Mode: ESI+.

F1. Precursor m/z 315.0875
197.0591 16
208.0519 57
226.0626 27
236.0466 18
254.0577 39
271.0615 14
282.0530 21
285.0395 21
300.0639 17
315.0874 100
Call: Ranked ion formulas (unconfirmed): C17H16ClN2O2+ (97% of fragment height); C17H15O6+ (93% of fragment height). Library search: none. Retention time: 8.0 min.

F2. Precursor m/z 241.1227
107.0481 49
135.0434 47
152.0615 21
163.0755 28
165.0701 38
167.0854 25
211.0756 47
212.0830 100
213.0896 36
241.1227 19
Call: Best ion formula, uncertain: C16H17O2+. Possibly formed in the source. Estimated probability 0.52. Retention time: 8.2 min.
Assigned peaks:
  107.0481 C7H7O+
  135.0434 C8H7O2+
  163.0755 C10H11O2+ (loss of C6H6)
  165.0701 C13H9+ (loss of C3H8O2)
  167.0854 C13H11+ (loss of C3H6O2)
  211.0756 C14H11O2+ (loss of C2H6)
  213.0896 C14H13O2+ (loss of C2H4)
  241.1227 C16H17O2+ precursor

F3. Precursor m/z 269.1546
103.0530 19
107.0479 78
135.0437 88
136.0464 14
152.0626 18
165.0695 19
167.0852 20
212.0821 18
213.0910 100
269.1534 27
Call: Likely calcium adduct ion: CaC15H26Na+. Estimated probability 0.51. Retention time: 9.2 min.

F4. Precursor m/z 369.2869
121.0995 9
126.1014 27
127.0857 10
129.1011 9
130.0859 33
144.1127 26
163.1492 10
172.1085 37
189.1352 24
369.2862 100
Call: C19H37N4O3+; most likely C19H36N4O3 as [M+H]+. No structure assigned. Likely class: Carboxylic acids and derivatives. Estimated probability 0.81. Retention time: 7.7 min.
Assigned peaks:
  121.0995 C9H13+
  126.1014 C6H12N3+
  127.0857 C6H11N2O+
  129.1011 C6H13N2O+
  130.0859 C6H12NO2+
  144.1127 C6H14N3O+
  369.2862 C19H37N4O3+ precursor

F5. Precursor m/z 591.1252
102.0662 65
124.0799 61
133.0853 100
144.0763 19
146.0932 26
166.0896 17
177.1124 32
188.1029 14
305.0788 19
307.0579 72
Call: Composition C32H24NaO10+; not identified further. Retention time: 8.6 min.

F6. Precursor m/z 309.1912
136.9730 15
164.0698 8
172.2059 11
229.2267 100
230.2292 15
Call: Losses from the precursor: HPO3 to 229.2267. Small ions: 172.2059 C11H26N+. No formula scored well. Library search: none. Retention time: 9.8 min.

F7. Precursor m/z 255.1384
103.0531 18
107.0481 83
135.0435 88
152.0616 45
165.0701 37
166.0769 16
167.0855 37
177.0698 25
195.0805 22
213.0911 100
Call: Likely calcium adduct ion: CaC14H24Na+. Estimated probability 0.52. Retention time: 8.8 min.

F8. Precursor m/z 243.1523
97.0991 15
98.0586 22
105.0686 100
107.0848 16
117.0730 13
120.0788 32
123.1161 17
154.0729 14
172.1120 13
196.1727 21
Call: Small ions: 97.0991 C7H13+. Ranked ion formulas (unconfirmed): C12H23N2OS+ (56% of fragment height). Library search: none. Retention time: 9.6 min.

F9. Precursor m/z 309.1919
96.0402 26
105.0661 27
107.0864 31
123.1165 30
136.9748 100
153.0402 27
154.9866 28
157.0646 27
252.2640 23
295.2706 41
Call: Small ions: 107.0864 C8H11+. No formula scored well. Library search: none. Retention time: 9.3 min.

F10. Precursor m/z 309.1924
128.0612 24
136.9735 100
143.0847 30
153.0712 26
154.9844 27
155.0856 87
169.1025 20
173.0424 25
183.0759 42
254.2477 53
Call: No formula scored well. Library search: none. Retention time: 8.4 min.

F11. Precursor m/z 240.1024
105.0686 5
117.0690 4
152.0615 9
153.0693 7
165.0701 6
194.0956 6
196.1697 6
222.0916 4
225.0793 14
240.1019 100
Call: Best ion formula, uncertain: C15H14NO2+. This scan alone may not settle the call. Estimated probability 0.69. Retention time: 7.9 min.
Assigned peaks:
  105.0686 C8H9+
  117.0690 C9H9+
  153.0693 C12H9+ (loss of C3H5NO2)
  165.0701 C13H9+ (loss of C2H5NO2)
  194.0956 C14H12N+ (loss of CH2O2)
  222.0916 C15H12NO+ (loss of H2O)
  240.1019 C15H14NO2+ precursor

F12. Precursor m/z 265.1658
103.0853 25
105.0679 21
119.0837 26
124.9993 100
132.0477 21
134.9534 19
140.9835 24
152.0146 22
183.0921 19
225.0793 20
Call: Small ions: 103.0853 C4H11N2O+. No formula scored well. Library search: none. Retention time: 9.0 min.

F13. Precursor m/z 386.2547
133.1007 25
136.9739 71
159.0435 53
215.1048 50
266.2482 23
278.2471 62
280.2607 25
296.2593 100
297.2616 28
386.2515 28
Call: C20H36NO6+; most likely C20H35NO6 as [M+H]+. No structure assigned. This scan alone may not settle the call. Estimated probability 0.73. Retention time: 9.2 min.
Assigned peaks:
  133.1007 C10H13+
  159.0435 C10H7O2+
  266.2482 C17H32NO+
  278.2471 C18H32NO+
  280.2607 C18H34NO+
  296.2593 C18H34NO2+ (loss of C2H2O4)
  386.2515 C20H36NO6+ precursor

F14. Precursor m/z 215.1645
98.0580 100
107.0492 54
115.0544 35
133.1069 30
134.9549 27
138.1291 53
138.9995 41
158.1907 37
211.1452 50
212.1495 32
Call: No formula scored well. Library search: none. Retention time: 9.2 min.

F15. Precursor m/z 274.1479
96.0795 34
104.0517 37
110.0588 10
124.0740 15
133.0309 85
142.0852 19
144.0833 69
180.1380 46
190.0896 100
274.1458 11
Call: Ranked ion formulas (unconfirmed): C13H24NO3S+ (91% of fragment height). The first would be C13H23NO3S as [M+H]+. Under C13H24NO3S+: peaks explained: 190.0896 C8H16NO2S+, 180.1380 C11H18NO+, 144.0833 C7H14NS+, 142.0852 C7H12NO2+, 133.0309 C5H9O2S+, 124.0740 C7H10NO+, 110.0588 C6H8NO+, 104.0517 C4H10NS+, 96.0795 C6H10N+. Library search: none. Retention time: 7.9 min.

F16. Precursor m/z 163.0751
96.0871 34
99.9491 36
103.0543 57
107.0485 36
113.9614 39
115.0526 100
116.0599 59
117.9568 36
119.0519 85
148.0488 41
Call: Best ion formula, uncertain: C10H11O2+. Much of the strong signal is not assigned to this ion. Retention time: 8.2 min.

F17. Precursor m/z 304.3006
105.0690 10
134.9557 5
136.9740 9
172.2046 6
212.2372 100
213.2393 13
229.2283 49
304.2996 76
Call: Tentatively Benzododecinium, CCCCCCCCCCCC[N+](C)(C)Cc1ccccc1 or a related isomer (C21H38N, [M]+). This scan alone may not settle the call. Estimated probability 0.54. Retention time: 9.7 min.
Assigned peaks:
  105.0690 C8H9+
  172.2046 C11H26N+
  212.2372 C14H30N+ (loss of C7H8)
  304.2996 C21H38N+ precursor
Ranked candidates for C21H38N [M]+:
  0.54 Benzododecinium, CCCCCCCCCCCC[N+](C)(C)Cc1ccccc1
  0.46 not listed

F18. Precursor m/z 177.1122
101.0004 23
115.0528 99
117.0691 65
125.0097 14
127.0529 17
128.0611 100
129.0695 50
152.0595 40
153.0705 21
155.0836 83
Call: No formula scored well. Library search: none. Retention time: 8.5 min.

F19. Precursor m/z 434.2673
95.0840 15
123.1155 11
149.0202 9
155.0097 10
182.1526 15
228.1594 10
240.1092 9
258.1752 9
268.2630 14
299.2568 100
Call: Best ion formula, uncertain: C21H41NO6P+. Another ion of the same compound would help confirm this. Estimated probability 0.66. Retention time: 9.9 min.
Assigned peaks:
  95.0840 C7H11+
  123.1155 C9H15+
  155.0097 C3H8O5P+
  182.1526 C11H20NO+
  228.1594 C12H22NO3+
  268.2630 C17H34NO+
  299.2568 C18H35O3+

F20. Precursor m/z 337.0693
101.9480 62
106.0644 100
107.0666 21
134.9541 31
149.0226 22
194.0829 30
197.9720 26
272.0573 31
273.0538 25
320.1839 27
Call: Best ion formula, uncertain: C19H13O6+. This scan alone may not settle the call. Much of the strong signal is not assigned to this ion. Retention time: 8.0 min.

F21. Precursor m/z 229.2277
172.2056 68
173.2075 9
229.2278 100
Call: Small ions: 172.2056 C11H26N+. Ranked ion formulas (unconfirmed): C13H29N2O+ (41% of fragment height). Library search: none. Retention time: 9.7 min.

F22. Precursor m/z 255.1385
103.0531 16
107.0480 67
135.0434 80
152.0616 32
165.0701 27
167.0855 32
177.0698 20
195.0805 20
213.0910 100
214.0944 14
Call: Likely calcium adduct ion: CaC14H24Na+. Estimated probability 0.52. Retention time: 8.9 min.

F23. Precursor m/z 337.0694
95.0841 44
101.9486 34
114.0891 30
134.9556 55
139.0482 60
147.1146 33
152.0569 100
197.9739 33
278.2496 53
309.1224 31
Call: Best ion formula, uncertain: C19H13O6+. This scan alone may not settle the call. Much of the strong signal is not assigned to this ion. Retention time: 7.8 min.

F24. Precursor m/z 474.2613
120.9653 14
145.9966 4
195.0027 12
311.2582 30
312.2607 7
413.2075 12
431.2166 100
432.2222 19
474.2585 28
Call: Tentatively the lipid LPE 16:1 (C21H42NO7P, [M+Na]+). Estimated probability 0.52. Retention time: 9.9 min.
Assigned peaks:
  145.9966 C2H6NNaO3P+
  311.2582 C19H35O3+
  413.2075 C19H35NaO6P+ (loss of C2H7NO)
  431.2166 C19H37NaO7P+ (loss of C2H5N)
  474.2585 C21H42NNaO7P+ precursor

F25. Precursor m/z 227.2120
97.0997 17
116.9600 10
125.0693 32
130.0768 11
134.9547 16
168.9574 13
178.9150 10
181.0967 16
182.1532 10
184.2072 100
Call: Losses from the precursor: HNCO to 184.2072. Small ions: 97.0997 C7H13+. No formula scored well. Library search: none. Retention time: 9.5 min.

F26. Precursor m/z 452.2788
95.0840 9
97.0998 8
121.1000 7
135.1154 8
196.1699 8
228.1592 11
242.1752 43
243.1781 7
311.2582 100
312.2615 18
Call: Likely the lipid LPE 16:1 (C21H42NO7P, [M+H]+). Estimated probability 0.83. Retention time: 9.6 min.
Assigned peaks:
  95.0840 C7H11+
  97.0998 C7H13+
  121.1000 C9H13+
  135.1154 C10H15+
  196.1699 C12H22NO+
  228.1592 C12H22NO3+
  242.1752 C13H24NO3+
  311.2582 C19H35O3+

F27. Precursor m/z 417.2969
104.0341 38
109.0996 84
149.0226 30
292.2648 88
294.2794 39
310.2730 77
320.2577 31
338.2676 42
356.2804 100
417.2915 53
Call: C21H41N2O6+; most likely C21H40N2O6 as [M+H]+. No structure assigned. Estimated probability 0.75. Retention time: 8.2 min.
Assigned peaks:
  104.0341 C3H6NO3+
  109.0996 C8H13+
  149.0226 C8H5O3+
  292.2648 C19H34NO+
  294.2794 C19H36NO+
  310.2730 C19H36NO2+
  320.2577 C20H34NO2+ (loss of CH7NO4)
  338.2676 C20H36NO3+ (loss of CH5NO3)
  356.2804 C20H38NO4+ (loss of CH3NO2)
  417.2915 C21H41N2O6+ precursor

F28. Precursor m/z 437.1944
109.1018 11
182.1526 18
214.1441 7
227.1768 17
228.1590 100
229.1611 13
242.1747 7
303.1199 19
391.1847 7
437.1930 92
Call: Small ions: 109.1018 C8H13+. No formula scored well. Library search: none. Retention time: 9.0 min.

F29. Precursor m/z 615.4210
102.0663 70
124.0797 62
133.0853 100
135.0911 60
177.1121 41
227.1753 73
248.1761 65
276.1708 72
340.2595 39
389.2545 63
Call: Tentatively GameXPeptide F, CC(C)CC1NC(=O)C(Cc2ccc(N)cc2)NC(=O)C(CC(C)C)NC(=O)C(CC(C)C)NC(=O)C(CC(C)C)NC1=O or a related isomer (C33H54N6O5, [M+H]+). Likely class: Carboxylic acids and derivatives. This scan alone may not settle the call. Estimated probability 0.68. Retention time: 8.5 min.
Assigned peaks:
  102.0663 C3H8N3O+
  135.0911 C8H11N2+
  227.1753 C12H23N2O2+
  248.1761 C14H22N3O+
  389.2545 C21H33N4O3+
Ranked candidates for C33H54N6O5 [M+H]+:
  0.68 GameXPeptide F, CC(C)CC1NC(=O)C(Cc2ccc(N)cc2)NC(=O)C(CC(C)C)NC(=O)C(CC(C)C)NC(=O)C(CC(C)C)NC1=O
  0.32 not listed

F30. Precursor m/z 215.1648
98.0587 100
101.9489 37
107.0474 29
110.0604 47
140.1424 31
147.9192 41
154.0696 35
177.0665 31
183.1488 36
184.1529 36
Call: Small ions: 140.1424 C9H18N+. No formula scored well. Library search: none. Retention time: 9.5 min.

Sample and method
Sample origin: Photorhabdus or Xenorhabdus
Acquired on: impact
Preparation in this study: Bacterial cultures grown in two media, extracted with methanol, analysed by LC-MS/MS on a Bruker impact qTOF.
Material: bacterial culture extract
Extract: methanol
Method: Bruker impact qTOF LC-MS/MS
Data set: PhotoXeno Thai screen
Repository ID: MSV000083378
